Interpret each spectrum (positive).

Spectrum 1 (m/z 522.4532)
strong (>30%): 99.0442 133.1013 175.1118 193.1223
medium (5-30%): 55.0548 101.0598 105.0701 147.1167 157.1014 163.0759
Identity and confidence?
Tentative formulas, best first: C32H60NO4+ (score 0.67, explains 93%). If C32H60NO4+: fragment formulas: 193.1223 C12H17O2+, 175.1118 C12H15O+, 163.0759 C10H11O2+, 157.1014 C12H13+, 147.1167 C11H15+, 105.0701 C8H9+, 101.0598 C5H9O2+, 99.0442 C5H7O2+, 55.0548 C4H7+. RT = 6.5 min

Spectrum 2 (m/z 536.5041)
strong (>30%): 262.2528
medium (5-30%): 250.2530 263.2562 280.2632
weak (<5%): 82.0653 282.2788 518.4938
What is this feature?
A weak lead: Cer 34:2;O2, C34H65NO3, [M+H]+. RT = 6.5 min.
Peaks:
282.2788: C18H36NO+
280.2632: C18H34NO+
262.2528: C18H32N+
250.2530: C17H32N+
82.0653: C5H8N+

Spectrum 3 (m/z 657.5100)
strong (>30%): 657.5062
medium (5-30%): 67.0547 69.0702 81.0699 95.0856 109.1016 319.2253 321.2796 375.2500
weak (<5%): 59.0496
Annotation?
Ion formula probably C41H69O6+. RT = 6.5 min.
Peaks:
657.5062: C41H69O6+ (precursor)
321.2796: C21H37O2+
319.2253: C20H31O3+
109.1016: C8H13+
95.0856: C7H11+
81.0699: C6H9+
69.0702: C5H9+
67.0547: C5H7+
59.0496: C3H7O+

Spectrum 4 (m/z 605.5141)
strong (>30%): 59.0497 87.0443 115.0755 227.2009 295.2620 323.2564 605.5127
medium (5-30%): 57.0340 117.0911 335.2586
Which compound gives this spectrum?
Tentative formulas, best first: C38H69O5+ (score 0.77, explains 97%). The first would be C38H68O5 as [M+H]+. If C38H69O5+: main product ions: 335.2586 C21H35O3+, 323.2564 C20H35O3+, 295.2620 C19H35O2+, 227.2009 C14H27O2+, 117.0911 C6H13O2+, 115.0755 C6H11O2+, 87.0443 C4H7O2+, 59.0497 C3H7O+, 57.0340 C3H5O+. RT = 6.5 min

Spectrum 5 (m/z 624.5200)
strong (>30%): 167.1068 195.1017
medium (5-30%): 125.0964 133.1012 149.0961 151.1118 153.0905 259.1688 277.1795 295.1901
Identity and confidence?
Likely formula C37H66O6 ([M+NH4]+, ion C37H70NO6+). RT = 6.5 min.
Peaks:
295.1901: C17H27O4+
277.1795: C17H25O3+
259.1688: C17H23O2+
195.1017: C11H15O3+
167.1068: C10H15O2+
153.0905: C9H13O2+
151.1118: C10H15O+
149.0961: C10H13O+
125.0964: C8H13O+

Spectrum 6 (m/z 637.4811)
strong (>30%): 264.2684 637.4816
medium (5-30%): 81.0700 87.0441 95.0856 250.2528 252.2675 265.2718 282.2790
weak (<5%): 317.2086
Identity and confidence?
Small ions: 95.0856 C7H11+, 87.0441 C4H7O2+, 81.0700 C6H9+. RT = 6.5 min

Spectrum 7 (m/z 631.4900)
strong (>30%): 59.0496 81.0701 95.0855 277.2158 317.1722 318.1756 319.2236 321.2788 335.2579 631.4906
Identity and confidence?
Ion formula probably C37H68NaO6+. RT = 6.5 min.
Peaks:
631.4906: C37H68NaO6+ (precursor)
319.2236: C18H32NaO3+
317.1722: C17H26NaO4+
95.0855: C7H11+
81.0701: C6H9+
59.0496: C3H7O+

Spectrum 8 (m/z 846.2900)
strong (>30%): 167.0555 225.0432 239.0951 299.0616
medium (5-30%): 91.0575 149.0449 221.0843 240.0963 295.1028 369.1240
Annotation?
Likely siloxane background ion. RT = 6.5 min

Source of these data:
Species: Homo sapiens
Instrument: Q Exactive
Extract: ethanol-water (9:1)
Material: feces
Time: day 6
Method: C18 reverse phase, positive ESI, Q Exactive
Tags: SEED, untargeted metabolomics, fecal
Repository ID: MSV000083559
